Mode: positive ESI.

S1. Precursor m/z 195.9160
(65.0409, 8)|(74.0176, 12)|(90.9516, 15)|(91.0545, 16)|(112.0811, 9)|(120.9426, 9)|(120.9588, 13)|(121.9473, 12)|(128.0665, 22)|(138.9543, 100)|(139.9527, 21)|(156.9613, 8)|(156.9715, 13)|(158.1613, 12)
Likely inorganic or metal-containing ion. A better scan would help confirm this. Eluted at 2.4 min.

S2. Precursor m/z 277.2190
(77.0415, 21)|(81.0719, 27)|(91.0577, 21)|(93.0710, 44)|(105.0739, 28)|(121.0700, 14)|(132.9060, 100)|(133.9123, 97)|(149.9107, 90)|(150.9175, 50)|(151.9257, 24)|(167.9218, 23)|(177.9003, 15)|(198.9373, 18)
The ion is C18H29O2+. A better scan would help confirm this. Much of the strong signal is not assigned to this ion. Eluted at 1.8 min.

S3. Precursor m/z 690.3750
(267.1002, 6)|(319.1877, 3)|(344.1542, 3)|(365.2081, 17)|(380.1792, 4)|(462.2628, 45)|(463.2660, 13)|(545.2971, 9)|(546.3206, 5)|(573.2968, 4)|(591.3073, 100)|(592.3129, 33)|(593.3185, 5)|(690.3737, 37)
C32H53N5NaO10+; most likely C32H53N5O10 as [M+Na]+. No structure assigned. Likely class: Carboxylic acids and derivatives. A better scan would help confirm this. Eluted at 2.0 min.
Annotated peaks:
545.2971 C26H42N4NaO7+
573.2968 C29H41N4O8+
591.3073 C29H43N4O9+ (C3H10NNaO lost)
690.3737 C32H53N5NaO10+ (precursor)

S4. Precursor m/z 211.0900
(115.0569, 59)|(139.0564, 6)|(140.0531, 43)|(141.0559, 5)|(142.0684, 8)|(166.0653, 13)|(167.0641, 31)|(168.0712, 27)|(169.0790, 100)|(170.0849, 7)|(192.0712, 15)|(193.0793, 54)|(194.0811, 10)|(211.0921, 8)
Mass differences fit H2O to 193.0793, C2H2O to 169.0790. Formula: undetermined. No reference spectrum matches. Eluted at 2.5 min.

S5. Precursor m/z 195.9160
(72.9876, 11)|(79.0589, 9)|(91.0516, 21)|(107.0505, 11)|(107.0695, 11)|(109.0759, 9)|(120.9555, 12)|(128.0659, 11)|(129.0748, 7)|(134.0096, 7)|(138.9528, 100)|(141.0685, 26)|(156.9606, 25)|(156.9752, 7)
Likely inorganic or metal-containing ion. A better scan would help confirm this. Eluted at 2.2 min.

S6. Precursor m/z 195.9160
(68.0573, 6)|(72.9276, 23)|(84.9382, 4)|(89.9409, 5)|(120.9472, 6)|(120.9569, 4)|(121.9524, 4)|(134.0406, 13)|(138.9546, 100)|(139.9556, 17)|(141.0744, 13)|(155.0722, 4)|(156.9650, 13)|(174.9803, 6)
Likely inorganic or metal-containing ion. A better scan would help confirm this. Eluted at 1.9 min.

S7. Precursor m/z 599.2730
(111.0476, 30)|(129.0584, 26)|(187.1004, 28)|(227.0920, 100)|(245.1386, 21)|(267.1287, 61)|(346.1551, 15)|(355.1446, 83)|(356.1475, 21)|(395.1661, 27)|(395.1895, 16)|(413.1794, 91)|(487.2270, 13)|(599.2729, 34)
The ion is C27H44NaO13+. A better scan would help confirm this. Eluted at 2.0 min.

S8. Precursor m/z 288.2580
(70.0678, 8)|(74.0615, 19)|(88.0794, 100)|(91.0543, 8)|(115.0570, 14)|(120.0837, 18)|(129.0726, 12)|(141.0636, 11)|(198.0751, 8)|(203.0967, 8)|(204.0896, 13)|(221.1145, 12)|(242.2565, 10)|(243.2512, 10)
Formula: undetermined. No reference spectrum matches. Eluted at 1.7 min.

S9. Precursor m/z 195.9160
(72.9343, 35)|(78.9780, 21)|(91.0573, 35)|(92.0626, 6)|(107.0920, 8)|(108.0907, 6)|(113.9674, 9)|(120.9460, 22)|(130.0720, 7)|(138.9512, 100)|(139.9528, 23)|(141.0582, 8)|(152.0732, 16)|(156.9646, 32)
Likely inorganic or metal-containing ion. A better scan would help confirm this. Eluted at 2.1 min.

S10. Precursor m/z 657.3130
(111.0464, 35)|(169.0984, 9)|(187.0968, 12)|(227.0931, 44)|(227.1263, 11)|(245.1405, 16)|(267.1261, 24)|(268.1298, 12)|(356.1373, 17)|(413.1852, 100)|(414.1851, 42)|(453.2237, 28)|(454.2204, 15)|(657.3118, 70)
C30H50NaO14+; most likely C30H50O14 as [M+Na]+. No structure assigned. Likely class: Carboxylic acids and derivatives. A better scan would help confirm this. Eluted at 2.4 min.
Annotated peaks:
227.0931 C11H15O5+
227.1263 C10H20NaO4+
245.1405 C12H21O5+
413.1852 C20H29O9+
454.2204 C21H35NaO9+•
657.3118 C30H50NaO14+ (precursor)

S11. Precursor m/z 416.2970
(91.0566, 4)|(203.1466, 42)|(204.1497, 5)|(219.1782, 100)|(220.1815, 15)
Ion formula probably C29H38NO+. Much of the strong signal is not assigned to this ion. Eluted at 2.2 min.

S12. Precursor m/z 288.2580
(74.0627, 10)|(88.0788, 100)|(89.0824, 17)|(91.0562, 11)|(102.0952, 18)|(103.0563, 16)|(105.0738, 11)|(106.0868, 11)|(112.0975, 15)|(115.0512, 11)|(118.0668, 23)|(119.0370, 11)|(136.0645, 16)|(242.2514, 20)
Mass differences fit CH2O2 to 242.2514. Formula: undetermined. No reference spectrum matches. Eluted at 1.7 min.

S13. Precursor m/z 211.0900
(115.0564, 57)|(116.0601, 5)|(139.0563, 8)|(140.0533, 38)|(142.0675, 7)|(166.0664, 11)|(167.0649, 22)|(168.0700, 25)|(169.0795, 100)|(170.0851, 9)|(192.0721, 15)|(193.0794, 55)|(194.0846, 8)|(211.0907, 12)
Mass differences fit H2O to 193.0794, C2H2O to 169.0795. Formula: undetermined. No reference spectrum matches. Eluted at 2.5 min.

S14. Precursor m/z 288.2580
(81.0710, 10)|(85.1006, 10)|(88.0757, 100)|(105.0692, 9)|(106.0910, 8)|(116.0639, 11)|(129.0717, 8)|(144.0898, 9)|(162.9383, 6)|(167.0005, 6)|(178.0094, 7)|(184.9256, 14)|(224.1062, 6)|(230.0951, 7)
Fragments with one fitting formula: 88.0757 C4H10NO+, 81.0710 C6H9+. Formula: undetermined. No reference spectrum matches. Eluted at 1.8 min.

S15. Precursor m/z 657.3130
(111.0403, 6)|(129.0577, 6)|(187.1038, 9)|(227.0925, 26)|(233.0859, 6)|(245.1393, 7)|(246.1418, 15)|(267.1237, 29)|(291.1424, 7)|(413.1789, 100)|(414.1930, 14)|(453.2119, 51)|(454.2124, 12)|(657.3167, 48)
Ion formula probably C30H50NaO14+. Eluted at 2.3 min.
Annotated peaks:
227.0925 C11H15O5+
245.1393 C12H21O5+
246.1418 C19H18+•
267.1237 C14H19O5+
291.1424 C11H24NaO7+
414.1930 C20H30O9+•
453.2119 C21H34NaO9+
657.3167 C30H50NaO14+ (precursor)

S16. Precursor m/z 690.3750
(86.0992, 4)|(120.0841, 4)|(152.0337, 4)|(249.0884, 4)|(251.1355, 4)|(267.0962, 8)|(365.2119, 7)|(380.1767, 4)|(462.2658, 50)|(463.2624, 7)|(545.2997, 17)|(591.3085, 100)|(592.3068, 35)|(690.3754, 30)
C32H53N5NaO10+; most likely C32H53N5O10 as [M+Na]+. No structure assigned. Likely class: Carboxylic acids and derivatives. A better scan would help confirm this. Eluted at 2.1 min.
Annotated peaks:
365.2119 C22H30NaO3+
380.1767 C11H27N5NaO8+
591.3085 C29H43N4O9+ (C3H10NNaO lost)
690.3754 C32H53N5NaO10+ (precursor)

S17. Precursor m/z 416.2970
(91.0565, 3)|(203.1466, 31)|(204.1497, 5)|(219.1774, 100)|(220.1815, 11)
Ion formula probably C29H38NO+. Much of the strong signal is not assigned to this ion. Eluted at 2.2 min.

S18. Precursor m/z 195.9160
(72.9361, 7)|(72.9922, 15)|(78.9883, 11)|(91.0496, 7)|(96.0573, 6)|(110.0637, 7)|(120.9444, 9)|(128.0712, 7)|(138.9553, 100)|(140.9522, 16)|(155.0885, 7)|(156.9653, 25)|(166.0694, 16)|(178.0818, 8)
Likely inorganic or metal-containing ion. A better scan would help confirm this. Eluted at 2.5 min.

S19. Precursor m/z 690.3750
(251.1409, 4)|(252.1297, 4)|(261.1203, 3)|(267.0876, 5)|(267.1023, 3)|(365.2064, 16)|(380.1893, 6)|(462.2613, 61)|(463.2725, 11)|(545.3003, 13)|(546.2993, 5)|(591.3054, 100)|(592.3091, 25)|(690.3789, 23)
C32H53N5NaO10+; most likely C32H53N5O10 as [M+Na]+. No structure assigned. A better scan would help confirm this. Eluted at 2.0 min.

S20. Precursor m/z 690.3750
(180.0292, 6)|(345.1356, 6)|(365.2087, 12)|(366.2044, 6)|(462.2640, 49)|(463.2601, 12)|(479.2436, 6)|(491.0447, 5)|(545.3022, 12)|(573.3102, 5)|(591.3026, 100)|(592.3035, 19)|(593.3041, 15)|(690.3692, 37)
C32H53N5NaO10+; most likely C32H53N5O10 as [M+Na]+. No structure assigned. Likely class: Carboxylic acids and derivatives. A better scan would help confirm this. Eluted at 2.1 min.
Annotated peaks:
366.2044 C18H28N3O5+
591.3026 C27H44N4NaO9+ (C5H9NO lost)
690.3692 C32H53N5NaO10+ (precursor)

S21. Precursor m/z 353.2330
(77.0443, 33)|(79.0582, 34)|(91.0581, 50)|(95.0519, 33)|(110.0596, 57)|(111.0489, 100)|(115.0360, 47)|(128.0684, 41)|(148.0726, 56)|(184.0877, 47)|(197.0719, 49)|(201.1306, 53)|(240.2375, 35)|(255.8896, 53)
Formula: undetermined. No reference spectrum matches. Eluted at 1.7 min.

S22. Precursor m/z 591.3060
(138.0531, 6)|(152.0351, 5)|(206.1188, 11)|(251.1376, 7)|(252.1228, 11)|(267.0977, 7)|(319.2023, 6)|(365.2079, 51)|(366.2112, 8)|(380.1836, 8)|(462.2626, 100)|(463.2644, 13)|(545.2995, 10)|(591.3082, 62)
Mass differences fit C5H7NO3 to 462.2626. Formula candidates: C29H43N4O9+, score 0.09. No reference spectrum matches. Eluted at 1.7 min.

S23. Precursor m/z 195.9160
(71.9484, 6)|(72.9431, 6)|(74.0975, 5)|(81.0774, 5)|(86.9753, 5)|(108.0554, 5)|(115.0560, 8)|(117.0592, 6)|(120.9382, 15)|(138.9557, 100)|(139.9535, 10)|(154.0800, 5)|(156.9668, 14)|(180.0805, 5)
Likely inorganic or metal-containing ion. A better scan would help confirm this. Eluted at 2.3 min.

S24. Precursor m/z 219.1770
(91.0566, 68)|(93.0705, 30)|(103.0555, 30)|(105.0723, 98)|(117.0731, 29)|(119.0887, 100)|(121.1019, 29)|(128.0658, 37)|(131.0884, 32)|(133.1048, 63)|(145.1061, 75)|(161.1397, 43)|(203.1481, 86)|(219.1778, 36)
Ion formula probably C15H23O+. A better scan would help confirm this. Much of the strong signal is not assigned to this ion. Eluted at 2.2 min.

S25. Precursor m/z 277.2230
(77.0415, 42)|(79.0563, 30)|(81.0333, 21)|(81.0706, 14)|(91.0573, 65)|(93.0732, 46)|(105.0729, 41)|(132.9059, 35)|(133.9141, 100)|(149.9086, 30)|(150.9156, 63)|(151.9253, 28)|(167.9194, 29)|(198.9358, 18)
Formula: undetermined. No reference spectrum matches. Eluted at 1.8 min.

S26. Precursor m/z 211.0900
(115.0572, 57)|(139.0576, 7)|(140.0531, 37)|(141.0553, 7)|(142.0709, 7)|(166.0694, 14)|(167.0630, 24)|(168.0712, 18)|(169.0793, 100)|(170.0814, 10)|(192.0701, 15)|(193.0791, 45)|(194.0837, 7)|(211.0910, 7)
Mass differences fit H2O to 193.0791, C2H2O to 169.0793. Formula: undetermined. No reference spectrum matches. Eluted at 2.5 min.

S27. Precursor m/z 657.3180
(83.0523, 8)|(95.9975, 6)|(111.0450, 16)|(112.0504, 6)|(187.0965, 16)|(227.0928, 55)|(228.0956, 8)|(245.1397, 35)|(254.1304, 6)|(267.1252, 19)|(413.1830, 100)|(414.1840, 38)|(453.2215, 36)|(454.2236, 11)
Ion formula probably C30H50NaO14+. Eluted at 2.3 min.
Annotated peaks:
111.0450 C6H7O2+
227.0928 C11H15O5+
245.1397 C12H21O5+
267.1252 C14H19O5+

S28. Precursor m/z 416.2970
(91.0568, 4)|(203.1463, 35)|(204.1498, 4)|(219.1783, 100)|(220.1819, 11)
Ion formula probably C29H38NO+. Much of the strong signal is not assigned to this ion. Eluted at 2.2 min.

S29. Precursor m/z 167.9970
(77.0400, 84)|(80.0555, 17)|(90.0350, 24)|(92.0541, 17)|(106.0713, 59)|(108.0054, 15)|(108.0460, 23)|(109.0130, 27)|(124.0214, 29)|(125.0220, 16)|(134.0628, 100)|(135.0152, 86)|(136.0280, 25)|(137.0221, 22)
Formula: undetermined. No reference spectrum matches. Eluted at 1.8 min.

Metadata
Instrument: Xevo G2 Q-Tof
Preparation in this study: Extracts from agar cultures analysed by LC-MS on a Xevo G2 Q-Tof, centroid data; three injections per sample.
Medium: PDA
Run type: medium control
Dataset: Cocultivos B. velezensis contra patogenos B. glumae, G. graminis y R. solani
